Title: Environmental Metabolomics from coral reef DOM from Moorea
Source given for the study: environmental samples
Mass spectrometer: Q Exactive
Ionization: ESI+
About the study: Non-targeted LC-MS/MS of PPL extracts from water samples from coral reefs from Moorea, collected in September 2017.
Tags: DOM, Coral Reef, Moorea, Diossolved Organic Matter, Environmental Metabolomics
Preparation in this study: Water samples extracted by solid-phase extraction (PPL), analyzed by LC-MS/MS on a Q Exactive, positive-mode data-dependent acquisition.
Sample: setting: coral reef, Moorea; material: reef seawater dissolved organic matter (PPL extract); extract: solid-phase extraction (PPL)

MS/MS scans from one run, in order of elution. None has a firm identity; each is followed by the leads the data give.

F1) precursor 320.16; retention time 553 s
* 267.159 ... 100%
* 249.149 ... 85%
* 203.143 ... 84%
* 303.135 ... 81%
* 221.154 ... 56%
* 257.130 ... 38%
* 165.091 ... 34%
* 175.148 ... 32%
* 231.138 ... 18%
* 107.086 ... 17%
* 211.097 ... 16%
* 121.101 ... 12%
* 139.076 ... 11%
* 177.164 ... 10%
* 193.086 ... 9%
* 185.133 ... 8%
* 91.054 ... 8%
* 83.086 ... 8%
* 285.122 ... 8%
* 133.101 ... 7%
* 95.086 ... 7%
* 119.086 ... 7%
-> Small ions: 165.091 C10H13O2+, 139.076 C8H11O2+, 133.101 C10H13+, 121.101 C9H13+, 119.086 C9H11+, 107.086 C8H11+, 95.086 C7H11+, 91.054 C7H7+, 83.086 C6H11+. Formula: undetermined. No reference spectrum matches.

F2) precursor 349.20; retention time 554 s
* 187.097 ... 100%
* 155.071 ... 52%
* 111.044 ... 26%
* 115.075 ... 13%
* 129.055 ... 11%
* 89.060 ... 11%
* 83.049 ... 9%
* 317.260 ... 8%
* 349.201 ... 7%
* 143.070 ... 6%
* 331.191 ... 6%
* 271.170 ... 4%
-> Small ions: 155.071 C8H11O3+, 143.070 C7H11O3+, 129.055 C6H9O3+, 115.075 C6H11O2+, 111.044 C6H7O2+, 89.060 C4H9O2+, 83.049 C5H7O+. Formula: undetermined. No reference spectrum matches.

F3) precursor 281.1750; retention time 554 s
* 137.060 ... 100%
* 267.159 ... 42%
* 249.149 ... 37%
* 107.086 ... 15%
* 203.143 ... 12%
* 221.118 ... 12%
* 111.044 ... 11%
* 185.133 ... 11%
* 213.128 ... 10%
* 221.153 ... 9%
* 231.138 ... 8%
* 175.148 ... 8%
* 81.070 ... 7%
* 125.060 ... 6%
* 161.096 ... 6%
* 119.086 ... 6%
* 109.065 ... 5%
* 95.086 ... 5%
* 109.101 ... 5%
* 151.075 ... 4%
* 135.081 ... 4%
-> Small ions: 137.060 C8H9O2+, 125.060 C7H9O2+, 119.086 C9H11+, 111.044 C6H7O2+, 107.086 C8H11+, 81.070 C6H9+. Formula: undetermined. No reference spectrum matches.

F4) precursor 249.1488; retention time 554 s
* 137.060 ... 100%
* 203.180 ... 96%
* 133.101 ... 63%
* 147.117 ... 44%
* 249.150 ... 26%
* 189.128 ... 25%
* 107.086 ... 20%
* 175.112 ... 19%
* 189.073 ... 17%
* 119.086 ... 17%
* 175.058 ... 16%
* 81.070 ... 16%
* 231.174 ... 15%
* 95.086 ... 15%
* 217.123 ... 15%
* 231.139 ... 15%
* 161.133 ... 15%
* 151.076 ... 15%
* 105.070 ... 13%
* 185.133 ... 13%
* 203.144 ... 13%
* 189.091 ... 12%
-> Small ions: 161.133 C12H17+, 151.076 C9H11O2+, 147.117 C11H15+, 137.060 C8H9O2+, 133.101 C10H13+, 119.086 C9H11+, 107.086 C8H11+, 105.070 C8H9+, 95.086 C7H11+, 81.070 C6H9+. Formula: undetermined. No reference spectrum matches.

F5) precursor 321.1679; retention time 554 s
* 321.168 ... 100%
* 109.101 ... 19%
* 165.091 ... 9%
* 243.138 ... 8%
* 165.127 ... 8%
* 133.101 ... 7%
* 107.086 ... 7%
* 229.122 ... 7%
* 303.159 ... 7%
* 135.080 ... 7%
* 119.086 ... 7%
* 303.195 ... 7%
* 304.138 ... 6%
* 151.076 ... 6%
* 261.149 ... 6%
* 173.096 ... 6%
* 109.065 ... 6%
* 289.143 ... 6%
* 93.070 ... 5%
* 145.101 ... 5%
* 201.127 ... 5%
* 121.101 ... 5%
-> Small ions: 165.127 C11H17O+, 165.091 C10H13O2+, 151.076 C9H11O2+, 145.101 C11H13+, 135.080 C9H11O+, 133.101 C10H13+, 121.101 C9H13+, 119.086 C9H11+, 109.101 C8H13+, 109.065 C7H9O+, 107.086 C8H11+, 93.070 C7H9+. Formula: undetermined. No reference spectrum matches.

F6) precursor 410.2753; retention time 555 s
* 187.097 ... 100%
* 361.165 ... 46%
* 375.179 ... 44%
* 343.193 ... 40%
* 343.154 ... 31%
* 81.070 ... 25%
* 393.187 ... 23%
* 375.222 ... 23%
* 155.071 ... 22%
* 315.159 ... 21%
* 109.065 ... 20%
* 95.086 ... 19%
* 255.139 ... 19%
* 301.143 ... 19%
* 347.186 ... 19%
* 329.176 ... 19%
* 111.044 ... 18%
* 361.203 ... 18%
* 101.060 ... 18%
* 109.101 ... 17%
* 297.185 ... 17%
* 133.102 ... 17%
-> Small ions: 155.071 C8H11O3+, 133.102 C10H13+, 111.044 C6H7O2+, 109.101 C8H13+, 109.065 C7H9O+, 101.060 C5H9O2+, 95.086 C7H11+, 81.070 C6H9+. Formula: undetermined. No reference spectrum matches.

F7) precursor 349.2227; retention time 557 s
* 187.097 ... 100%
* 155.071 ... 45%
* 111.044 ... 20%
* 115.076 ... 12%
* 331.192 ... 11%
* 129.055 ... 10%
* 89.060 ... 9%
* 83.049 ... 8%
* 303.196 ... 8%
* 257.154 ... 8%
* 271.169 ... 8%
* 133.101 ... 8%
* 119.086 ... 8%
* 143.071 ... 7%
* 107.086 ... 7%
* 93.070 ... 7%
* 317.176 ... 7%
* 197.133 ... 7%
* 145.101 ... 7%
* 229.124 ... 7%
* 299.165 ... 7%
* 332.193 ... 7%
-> Small ions: 145.101 C11H13+, 143.071 C7H11O3+, 133.101 C10H13+, 129.055 C6H9O3+, 119.086 C9H11+, 115.076 C6H11O2+, 111.044 C6H7O2+, 107.086 C8H11+, 93.070 C7H9+, 89.060 C4H9O2+, 83.049 C5H7O+. Formula: undetermined. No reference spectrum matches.

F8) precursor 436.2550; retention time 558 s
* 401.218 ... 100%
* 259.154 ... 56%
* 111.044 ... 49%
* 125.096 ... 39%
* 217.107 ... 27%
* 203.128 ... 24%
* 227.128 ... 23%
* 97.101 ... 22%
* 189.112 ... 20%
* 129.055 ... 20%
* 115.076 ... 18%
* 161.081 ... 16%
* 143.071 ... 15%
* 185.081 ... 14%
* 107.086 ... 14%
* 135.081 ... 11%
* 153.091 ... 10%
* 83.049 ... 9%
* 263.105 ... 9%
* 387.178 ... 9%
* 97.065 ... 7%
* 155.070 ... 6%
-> Small ions: 161.081 C7H13O4+, 155.070 C8H11O3+, 153.091 C9H13O2+, 143.071 C7H11O3+, 135.081 C9H11O+, 129.055 C6H9O3+, 125.096 C8H13O+, 115.076 C6H11O2+, 111.044 C6H7O2+, 107.086 C8H11+, 97.101 C7H13+, 97.065 C6H9O+, 83.049 C5H7O+. Formula: undetermined. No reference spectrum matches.

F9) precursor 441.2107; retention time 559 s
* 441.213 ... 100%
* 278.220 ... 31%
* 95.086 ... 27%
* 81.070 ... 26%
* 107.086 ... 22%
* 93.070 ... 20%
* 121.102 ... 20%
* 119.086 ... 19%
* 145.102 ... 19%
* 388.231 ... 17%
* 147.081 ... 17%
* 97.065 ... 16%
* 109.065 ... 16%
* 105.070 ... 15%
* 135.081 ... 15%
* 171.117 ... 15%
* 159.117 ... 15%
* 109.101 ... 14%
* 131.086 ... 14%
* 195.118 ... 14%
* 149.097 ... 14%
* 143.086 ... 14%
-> Small ions: 171.117 C13H15+, 159.117 C12H15+, 149.097 C10H13O+, 145.102 C11H13+, 143.086 C11H11+, 135.081 C9H11O+, 131.086 C10H11+, 121.102 C9H13+, 119.086 C9H11+, 109.101 C8H13+, 109.065 C7H9O+, 107.086 C8H11+, 105.070 C8H9+, 97.065 C6H9O+, 95.086 C7H11+, 93.070 C7H9+, 81.070 C6H9+. Formula: undetermined. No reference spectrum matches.

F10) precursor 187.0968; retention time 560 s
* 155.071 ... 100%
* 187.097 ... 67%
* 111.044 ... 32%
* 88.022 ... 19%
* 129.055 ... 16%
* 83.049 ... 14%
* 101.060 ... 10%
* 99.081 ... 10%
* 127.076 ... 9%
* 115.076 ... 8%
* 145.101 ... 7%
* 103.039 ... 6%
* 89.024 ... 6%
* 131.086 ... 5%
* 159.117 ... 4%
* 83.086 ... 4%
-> Small ions: 155.071 C8H11O3+, 129.055 C6H9O3+, 127.076 C7H11O2+, 115.076 C6H11O2+, 111.044 C6H7O2+, 103.039 C4H7O3+, 101.060 C5H9O2+, 99.081 C6H11O+, 83.049 C5H7O+. Formula: undetermined. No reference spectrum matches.

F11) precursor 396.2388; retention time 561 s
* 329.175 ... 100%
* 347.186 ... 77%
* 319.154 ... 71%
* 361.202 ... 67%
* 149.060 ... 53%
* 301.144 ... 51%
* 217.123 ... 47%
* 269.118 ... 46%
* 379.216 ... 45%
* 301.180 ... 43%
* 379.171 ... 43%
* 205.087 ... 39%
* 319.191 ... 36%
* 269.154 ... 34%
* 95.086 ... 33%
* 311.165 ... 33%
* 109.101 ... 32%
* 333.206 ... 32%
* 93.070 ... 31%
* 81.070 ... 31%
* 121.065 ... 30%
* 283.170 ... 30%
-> Small ions: 121.065 C8H9O+, 109.101 C8H13+, 95.086 C7H11+, 93.070 C7H9+, 81.070 C6H9+. Formula: undetermined. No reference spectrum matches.

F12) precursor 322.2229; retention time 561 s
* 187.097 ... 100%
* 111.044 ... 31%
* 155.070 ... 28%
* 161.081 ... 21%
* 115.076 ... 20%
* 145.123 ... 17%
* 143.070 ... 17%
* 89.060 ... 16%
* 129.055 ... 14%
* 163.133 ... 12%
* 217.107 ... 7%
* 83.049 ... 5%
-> Small ions: 163.133 C8H19O3+, 161.081 C7H13O4+, 145.123 C8H17O2+, 115.076 C6H11O2+, 111.044 C6H7O2+, 89.060 C4H9O2+. Commonly read as 89.060 (polyethylene glycol unit), though other structures fit. Formula: undetermined. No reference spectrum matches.

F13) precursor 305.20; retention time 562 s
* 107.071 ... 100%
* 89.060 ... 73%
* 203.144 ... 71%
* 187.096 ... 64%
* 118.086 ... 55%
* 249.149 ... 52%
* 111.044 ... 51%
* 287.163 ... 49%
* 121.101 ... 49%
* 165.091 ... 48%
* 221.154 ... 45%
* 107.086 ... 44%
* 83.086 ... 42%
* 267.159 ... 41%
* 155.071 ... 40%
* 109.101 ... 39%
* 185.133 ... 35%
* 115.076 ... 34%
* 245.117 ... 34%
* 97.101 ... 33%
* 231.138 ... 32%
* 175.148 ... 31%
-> Small ions: 121.101 C9H13+, 118.086 C5H12NO2+, 115.076 C6H11O2+, 109.101 C8H13+, 107.086 C8H11+, 97.101 C7H13+, 89.060 C4H9O2+, 83.086 C6H11+. Commonly read as 89.060 (polyethylene glycol unit), though other structures fit. Formula: undetermined. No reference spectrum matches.

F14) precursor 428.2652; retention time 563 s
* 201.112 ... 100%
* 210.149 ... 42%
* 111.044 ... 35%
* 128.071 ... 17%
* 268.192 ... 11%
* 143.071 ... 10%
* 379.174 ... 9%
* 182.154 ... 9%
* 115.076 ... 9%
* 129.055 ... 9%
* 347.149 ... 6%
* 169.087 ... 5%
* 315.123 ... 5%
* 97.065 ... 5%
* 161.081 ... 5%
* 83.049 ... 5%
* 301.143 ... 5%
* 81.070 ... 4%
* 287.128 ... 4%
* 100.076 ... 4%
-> Small ions: 143.071 C7H11O3+, 129.055 C6H9O3+, 128.071 C6H10NO2+, 115.076 C6H11O2+, 111.044 C6H7O2+, 97.065 C6H9O+. Formula: undetermined. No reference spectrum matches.

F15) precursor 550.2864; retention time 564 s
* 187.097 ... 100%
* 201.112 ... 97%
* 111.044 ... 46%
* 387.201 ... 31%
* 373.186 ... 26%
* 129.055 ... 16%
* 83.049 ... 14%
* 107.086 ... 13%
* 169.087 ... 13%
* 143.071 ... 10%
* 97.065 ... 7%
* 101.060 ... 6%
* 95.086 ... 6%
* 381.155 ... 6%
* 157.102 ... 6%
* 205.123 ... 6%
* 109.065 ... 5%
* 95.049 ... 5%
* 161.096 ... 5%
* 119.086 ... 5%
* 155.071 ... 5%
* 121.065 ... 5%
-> Small ions: 169.087 C9H13O3+, 157.102 C12H13+, 143.071 C7H11O3+, 129.055 C6H9O3+, 111.044 C6H7O2+, 109.065 C7H9O+, 107.086 C8H11+, 101.060 C5H9O2+, 97.065 C6H9O+, 95.086 C7H11+, 95.049 C6H7O+, 83.049 C5H7O+. Formula: undetermined. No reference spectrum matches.

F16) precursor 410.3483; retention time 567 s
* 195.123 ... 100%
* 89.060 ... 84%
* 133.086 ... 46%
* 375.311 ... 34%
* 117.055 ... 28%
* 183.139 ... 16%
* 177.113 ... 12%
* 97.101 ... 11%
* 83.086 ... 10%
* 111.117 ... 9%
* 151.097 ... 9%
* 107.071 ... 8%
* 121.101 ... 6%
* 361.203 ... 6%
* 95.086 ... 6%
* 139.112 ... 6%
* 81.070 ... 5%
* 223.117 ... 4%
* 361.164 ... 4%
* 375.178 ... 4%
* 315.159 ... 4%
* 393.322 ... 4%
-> Small ions: 151.097 C6H15O4+, 139.112 C9H15O+, 133.086 C6H13O3+, 121.101 C9H13+, 117.055 C5H9O3+, 111.117 C8H15+, 107.071 C4H11O3+, 97.101 C7H13+, 95.086 C7H11+, 89.060 C4H9O2+, 83.086 C6H11+, 81.070 C6H9+. Commonly read as 133.086 (polyethylene glycol unit), 89.060 (polyethylene glycol unit), though other structures fit. Formula: undetermined. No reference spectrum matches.

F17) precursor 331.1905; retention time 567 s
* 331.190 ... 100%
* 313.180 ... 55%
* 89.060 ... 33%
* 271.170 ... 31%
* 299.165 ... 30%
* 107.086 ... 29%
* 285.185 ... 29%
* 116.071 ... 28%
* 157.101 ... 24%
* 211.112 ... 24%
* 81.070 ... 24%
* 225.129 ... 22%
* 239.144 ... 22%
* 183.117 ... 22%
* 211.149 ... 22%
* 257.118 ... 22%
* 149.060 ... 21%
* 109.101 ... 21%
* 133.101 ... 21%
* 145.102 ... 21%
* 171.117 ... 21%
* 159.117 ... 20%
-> Small ions: 171.117 C13H15+, 159.117 C12H15+, 157.101 C12H13+, 145.102 C11H13+, 133.101 C10H13+, 116.071 C5H10NO2+, 109.101 C8H13+, 107.086 C8H11+, 89.060 C4H9O2+, 81.070 C6H9+. Commonly read as 89.060 (polyethylene glycol unit), though other structures fit. Formula: undetermined. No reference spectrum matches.

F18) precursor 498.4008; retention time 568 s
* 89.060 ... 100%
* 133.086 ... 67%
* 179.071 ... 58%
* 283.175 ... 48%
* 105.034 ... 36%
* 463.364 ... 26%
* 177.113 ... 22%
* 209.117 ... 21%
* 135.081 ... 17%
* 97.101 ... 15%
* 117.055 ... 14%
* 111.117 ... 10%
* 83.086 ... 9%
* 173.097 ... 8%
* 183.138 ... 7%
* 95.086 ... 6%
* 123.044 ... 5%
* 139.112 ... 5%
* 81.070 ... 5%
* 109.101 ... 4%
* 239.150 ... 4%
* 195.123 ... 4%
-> Small ions: 135.081 C9H11O+, 133.086 C6H13O3+, 123.044 C7H7O2+, 117.055 C5H9O3+, 111.117 C8H15+, 97.101 C7H13+, 95.086 C7H11+, 89.060 C4H9O2+, 83.086 C6H11+. Commonly read as 133.086 (polyethylene glycol unit), 89.060 (polyethylene glycol unit), though other structures fit. Formula: undetermined. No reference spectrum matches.

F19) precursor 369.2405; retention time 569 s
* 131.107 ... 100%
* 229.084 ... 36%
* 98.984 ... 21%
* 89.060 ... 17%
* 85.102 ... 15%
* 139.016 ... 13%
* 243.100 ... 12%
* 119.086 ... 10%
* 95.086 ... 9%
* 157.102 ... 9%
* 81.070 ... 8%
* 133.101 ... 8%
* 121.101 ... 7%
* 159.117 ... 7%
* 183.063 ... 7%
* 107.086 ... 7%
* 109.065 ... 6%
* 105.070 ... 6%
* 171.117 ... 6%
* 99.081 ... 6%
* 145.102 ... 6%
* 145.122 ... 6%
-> Small ions: 171.117 C13H15+, 159.117 C12H15+, 157.102 C12H13+, 145.122 C8H17O2+, 145.102 C11H13+, 133.101 C10H13+, 131.107 C7H15O2+, 121.101 C9H13+, 119.086 C9H11+, 109.065 C7H9O+, 107.086 C8H11+, 105.070 C8H9+, 99.081 C6H11O+, 95.086 C7H11+, 89.060 C4H9O2+, 85.102 C6H13+, 81.070 C6H9+. Commonly read as 89.060 (polyethylene glycol unit), though other structures fit. Formula: undetermined. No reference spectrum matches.

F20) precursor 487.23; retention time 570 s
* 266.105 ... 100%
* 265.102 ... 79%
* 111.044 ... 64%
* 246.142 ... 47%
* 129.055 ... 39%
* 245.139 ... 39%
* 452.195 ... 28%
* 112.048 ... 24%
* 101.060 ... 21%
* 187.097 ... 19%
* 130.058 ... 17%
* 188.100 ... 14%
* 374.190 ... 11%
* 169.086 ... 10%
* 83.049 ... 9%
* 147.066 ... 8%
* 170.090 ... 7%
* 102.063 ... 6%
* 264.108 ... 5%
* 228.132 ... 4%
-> Small ions: 169.086 C9H13O3+, 147.066 C6H11O4+, 129.055 C6H9O3+, 111.044 C6H7O2+, 101.060 C5H9O2+, 83.049 C5H7O+. Formula: undetermined. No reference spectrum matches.

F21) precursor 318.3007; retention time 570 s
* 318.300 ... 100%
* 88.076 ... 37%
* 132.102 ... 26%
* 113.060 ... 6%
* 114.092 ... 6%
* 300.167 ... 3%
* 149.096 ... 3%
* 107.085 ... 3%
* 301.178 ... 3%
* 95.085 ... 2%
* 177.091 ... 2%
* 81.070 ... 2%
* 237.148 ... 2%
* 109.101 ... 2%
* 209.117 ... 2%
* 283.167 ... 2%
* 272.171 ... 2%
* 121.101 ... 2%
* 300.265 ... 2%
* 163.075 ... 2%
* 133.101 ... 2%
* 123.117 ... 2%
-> Small ions: 132.102 C6H14NO2+, 114.092 C6H12NO+, 113.060 C6H9O2+, 109.101 C8H13+, 107.085 C8H11+, 95.085 C7H11+, 88.076 C4H10NO+, 81.070 C6H9+. Formula: undetermined. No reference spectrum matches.

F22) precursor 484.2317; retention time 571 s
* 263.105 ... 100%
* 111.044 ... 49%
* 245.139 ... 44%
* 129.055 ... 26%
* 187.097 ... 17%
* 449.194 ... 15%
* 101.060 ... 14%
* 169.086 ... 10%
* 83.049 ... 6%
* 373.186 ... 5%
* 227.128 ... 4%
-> Small ions: 169.086 C9H13O3+, 129.055 C6H9O3+, 111.044 C6H7O2+, 101.060 C5H9O2+, 83.049 C5H7O+. Formula: undetermined. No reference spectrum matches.
